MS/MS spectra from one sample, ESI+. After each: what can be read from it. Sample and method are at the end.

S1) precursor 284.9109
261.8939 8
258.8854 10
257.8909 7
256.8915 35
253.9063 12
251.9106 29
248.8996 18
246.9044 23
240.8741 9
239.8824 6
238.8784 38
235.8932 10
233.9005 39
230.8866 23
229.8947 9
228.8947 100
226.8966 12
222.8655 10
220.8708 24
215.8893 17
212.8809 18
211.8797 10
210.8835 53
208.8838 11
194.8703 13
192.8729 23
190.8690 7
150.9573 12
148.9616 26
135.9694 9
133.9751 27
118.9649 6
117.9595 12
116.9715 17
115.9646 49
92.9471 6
Reads as inorganic or metal-containing ion. Estimated probability 0.80. Retention time: 667 s.

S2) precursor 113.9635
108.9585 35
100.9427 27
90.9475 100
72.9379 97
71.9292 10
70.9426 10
Reads as inorganic or metal-containing ion. Estimated probability 0.80. Retention time: 744 s.

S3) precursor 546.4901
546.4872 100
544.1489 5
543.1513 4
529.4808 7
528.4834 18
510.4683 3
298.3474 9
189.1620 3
Best ion formula, uncertain: C35H64NO3+. Retention time: 431 s.

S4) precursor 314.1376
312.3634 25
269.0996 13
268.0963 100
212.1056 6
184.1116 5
[M+H]+ of C18H19NO4, probably Coumarin 314, CCOC(=O)c1cc2cc3c4c(c2oc1=O)CCCN4CCC3. Class: Coumarins and derivatives. Estimated probability 0.87. Retention time: 353 s.
Candidates for C18H19NO4 [M+H]+, with the chance of each: Coumarin 314, CCOC(=O)c1cc2cc3c4c(c2oc1=O)CCCN4CCC3, p=0.87; other, p=0.13
Fragment ions: 268.0963 C16H14NO3+; 212.1056 C14H14NO+; 184.1116 C13H14N+

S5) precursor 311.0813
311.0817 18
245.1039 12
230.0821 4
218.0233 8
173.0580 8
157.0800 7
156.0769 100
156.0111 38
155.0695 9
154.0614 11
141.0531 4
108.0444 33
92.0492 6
[M+H]+ of C12H14N4O4S, probably Sulfadimethoxine, COc1cc(NS(=O)(=O)c2ccc(N)cc2)nc(OC)n1. Class: Benzene and substituted derivatives. Estimated probability 0.79. Retention time: 231 s.
Candidates for C12H14N4O4S [M+H]+, with the chance of each: Sulfadimethoxine, COc1cc(NS(=O)(=O)c2ccc(N)cc2)nc(OC)n1, p=0.79; sulphamoprine, COc1cc(OC)nc(NS(=O)(=O)c2ccc(N)cc2)n1, p=0.09; Sulfadoxine, COc1ncnc(NS(=O)(=O)c2ccc(N)cc2)c1OC, p=0.05; other, p=0.07
Fragment ions: 311.0817 C12H15N4O4S+ (precursor); 245.1039 C12H13N4O2+; 218.0233 C6H8N3O4S+ from *S(=O)(=O)Nc1cc(OC)nc(OC)n1; 156.0769 C6H10N3O2+ from *Nc1cc(OC)nc(OC)n1; 156.0111 C6H6NO2S+ from *S(=O)(=O)c1ccc(N)cc1; 155.0695 C8H11O3+; 154.0614 C6H8N3O2+ from *Nc1cc(OC)nc(OC)n1; 108.0444 C6H6NO+; 92.0492 C6H6N+ from *c1ccc(N)cc1

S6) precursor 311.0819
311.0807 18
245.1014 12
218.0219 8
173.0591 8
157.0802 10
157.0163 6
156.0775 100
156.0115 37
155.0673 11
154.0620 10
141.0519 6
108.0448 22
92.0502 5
[M+H]+ of C12H14N4O4S, probably Sulfadimethoxine, COc1cc(NS(=O)(=O)c2ccc(N)cc2)nc(OC)n1. Class: Benzene and substituted derivatives. Estimated probability 0.79. Retention time: 230 s.
Candidates for C12H14N4O4S [M+H]+, with the chance of each: Sulfadimethoxine, COc1cc(NS(=O)(=O)c2ccc(N)cc2)nc(OC)n1, p=0.79; sulphamoprine, COc1cc(OC)nc(NS(=O)(=O)c2ccc(N)cc2)n1, p=0.09; Sulfadoxine, COc1ncnc(NS(=O)(=O)c2ccc(N)cc2)c1OC, p=0.05; other, p=0.07
Fragment ions: 311.0807 C12H15N4O4S+ (precursor); 245.1014 C12H13N4O2+; 218.0219 C6H8N3O4S+ from *S(=O)(=O)Nc1cc(OC)nc(OC)n1; 156.0115 C6H6NO2S+ from *S(=O)(=O)c1ccc(N)cc1; 108.0448 C6H6NO+; 92.0502 C6H6N+ from *c1ccc(N)cc1

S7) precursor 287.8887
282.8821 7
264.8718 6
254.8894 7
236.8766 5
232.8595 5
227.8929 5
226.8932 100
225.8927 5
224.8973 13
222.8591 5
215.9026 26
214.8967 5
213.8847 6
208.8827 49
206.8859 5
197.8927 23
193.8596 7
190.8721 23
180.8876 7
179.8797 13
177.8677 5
Reads as inorganic or metal-containing ion. Estimated probability 0.80. Retention time: 751 s.

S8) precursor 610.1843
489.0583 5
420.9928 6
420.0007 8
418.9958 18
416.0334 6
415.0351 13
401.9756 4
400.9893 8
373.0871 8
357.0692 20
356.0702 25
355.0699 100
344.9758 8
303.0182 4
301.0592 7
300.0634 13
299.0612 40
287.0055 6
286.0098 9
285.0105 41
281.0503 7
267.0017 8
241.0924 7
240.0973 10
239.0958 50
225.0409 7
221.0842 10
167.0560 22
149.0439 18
Reads as siloxane background ion. Estimated probability 0.95. Retention time: 664 s.

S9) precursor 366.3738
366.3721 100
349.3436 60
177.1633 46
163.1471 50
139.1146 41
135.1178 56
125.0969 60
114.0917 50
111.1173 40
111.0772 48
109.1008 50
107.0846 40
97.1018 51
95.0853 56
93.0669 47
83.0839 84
Composition C24H48NO+; not identified further. Class: Fatty Acyls. Estimated probability 0.99. Retention time: 585 s.
Fragment ions: 366.3721 C24H48NO+ (precursor); 349.3436 C24H45O+; 177.1633 C13H21+; 163.1471 C12H19+; 135.1178 C10H15+; 125.0969 C8H13O+; 114.0917 C6H12NO+; 111.1173 C8H15+; 109.1008 C8H13+; 107.0846 C8H11+; 97.1018 C7H13+; 95.0853 C7H11+

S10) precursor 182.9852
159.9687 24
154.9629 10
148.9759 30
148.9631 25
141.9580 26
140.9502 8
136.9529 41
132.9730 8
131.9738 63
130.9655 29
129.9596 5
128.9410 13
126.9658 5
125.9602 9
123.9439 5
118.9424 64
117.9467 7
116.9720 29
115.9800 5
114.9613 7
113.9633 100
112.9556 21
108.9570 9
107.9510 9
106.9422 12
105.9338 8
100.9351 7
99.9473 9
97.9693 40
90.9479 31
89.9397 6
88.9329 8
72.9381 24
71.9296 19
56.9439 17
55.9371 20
Reads as inorganic or metal-containing ion. Estimated probability 0.80. Retention time: 749 s.

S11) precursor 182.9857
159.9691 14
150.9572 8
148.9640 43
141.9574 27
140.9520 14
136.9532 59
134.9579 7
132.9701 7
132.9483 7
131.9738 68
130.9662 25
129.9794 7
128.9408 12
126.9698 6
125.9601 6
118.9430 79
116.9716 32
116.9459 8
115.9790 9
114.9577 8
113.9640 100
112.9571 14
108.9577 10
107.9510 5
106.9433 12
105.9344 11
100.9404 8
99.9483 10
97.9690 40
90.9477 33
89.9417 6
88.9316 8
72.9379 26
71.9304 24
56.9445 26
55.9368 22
Reads as inorganic or metal-containing ion. Estimated probability 0.80. Retention time: 752 s.

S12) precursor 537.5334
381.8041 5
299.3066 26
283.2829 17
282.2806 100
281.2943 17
Tentatively N-[2-(hexadecanoylamino)ethyl]hexadecanamide, CCCCCCCCCCCCCCCC(=O)NCCNC(=O)CCCCCCCCCCCCCCC or a related isomer (C34H68N2O2, [M+H]+). Class: Fatty Acyls. Estimated probability 0.66. Retention time: 679 s.
Candidates for C34H68N2O2 [M+H]+, with the chance of each: N-[2-(hexadecanoylamino)ethyl]hexadecanamide, CCCCCCCCCCCCCCCC(=O)NCCNC(=O)CCCCCCCCCCCCCCC, p=0.66; other, p=0.34
Fragment ions: 299.3066 C18H39N2O+; 282.2806 C18H36NO+; 281.2943 C18H37N2+

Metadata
Organism: Homo sapiens
MS platform: impact
Material: standard mix
Run type: standard
Dataset: SEED Grants - IBD Fecal
